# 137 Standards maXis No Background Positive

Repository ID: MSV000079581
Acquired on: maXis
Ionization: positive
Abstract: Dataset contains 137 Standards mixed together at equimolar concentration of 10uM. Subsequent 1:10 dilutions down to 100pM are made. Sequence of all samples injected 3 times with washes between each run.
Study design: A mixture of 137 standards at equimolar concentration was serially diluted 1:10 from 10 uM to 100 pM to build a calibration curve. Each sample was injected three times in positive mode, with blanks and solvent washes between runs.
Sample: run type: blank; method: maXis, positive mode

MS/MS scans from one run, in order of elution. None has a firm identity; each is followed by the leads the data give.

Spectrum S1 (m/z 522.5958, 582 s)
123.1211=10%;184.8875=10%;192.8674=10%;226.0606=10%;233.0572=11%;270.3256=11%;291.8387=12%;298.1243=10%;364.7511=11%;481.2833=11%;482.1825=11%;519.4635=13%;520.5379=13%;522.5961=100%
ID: Ion formula probably C36H76N+. Much of the strong signal is not assigned to this ion.

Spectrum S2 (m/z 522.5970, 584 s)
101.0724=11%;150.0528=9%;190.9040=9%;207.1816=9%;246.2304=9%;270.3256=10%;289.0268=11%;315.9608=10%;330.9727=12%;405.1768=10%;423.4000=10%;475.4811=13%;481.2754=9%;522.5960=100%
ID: Ion formula probably C36H76N+.

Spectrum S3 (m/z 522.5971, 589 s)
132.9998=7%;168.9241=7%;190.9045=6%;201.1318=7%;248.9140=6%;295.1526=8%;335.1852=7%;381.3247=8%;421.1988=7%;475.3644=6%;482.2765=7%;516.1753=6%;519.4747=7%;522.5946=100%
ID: Ion formula probably C36H76N+.

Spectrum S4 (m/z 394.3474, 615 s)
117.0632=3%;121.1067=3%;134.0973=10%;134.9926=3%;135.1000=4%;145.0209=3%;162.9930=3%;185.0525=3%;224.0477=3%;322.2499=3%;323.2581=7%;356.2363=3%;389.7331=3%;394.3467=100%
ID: Ion formula probably C28H44N+. The call may need more than this one scan.

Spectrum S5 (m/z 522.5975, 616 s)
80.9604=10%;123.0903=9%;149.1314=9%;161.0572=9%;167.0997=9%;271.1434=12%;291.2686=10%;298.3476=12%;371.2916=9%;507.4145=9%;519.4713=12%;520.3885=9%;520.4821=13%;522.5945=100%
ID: Ion formula probably C36H76N+.

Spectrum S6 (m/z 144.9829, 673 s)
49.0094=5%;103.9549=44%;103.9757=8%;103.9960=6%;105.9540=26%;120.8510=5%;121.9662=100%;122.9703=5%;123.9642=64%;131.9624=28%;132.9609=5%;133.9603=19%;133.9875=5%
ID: Reads as inorganic or metal-containing ion. (p = 0.80)

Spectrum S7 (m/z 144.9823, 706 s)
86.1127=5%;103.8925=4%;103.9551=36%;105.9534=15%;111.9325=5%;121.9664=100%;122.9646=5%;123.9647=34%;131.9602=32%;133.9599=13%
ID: Reads as inorganic or metal-containing ion. (p = 0.80)

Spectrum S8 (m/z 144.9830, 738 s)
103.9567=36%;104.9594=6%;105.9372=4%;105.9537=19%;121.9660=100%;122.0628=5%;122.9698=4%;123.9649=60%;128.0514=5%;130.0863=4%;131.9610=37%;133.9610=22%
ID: Reads as inorganic or metal-containing ion. (p = 0.80)

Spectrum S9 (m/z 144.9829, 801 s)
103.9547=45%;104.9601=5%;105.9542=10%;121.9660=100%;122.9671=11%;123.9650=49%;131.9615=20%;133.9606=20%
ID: Reads as inorganic or metal-containing ion. (p = 0.80)

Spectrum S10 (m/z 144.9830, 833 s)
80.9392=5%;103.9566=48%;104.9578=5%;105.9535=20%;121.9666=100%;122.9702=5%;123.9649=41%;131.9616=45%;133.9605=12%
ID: Reads as inorganic or metal-containing ion. (p = 0.80)

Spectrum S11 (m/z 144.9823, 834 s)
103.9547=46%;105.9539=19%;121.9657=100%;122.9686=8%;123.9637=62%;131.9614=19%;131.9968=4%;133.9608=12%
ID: Reads as inorganic or metal-containing ion. (p = 0.80)
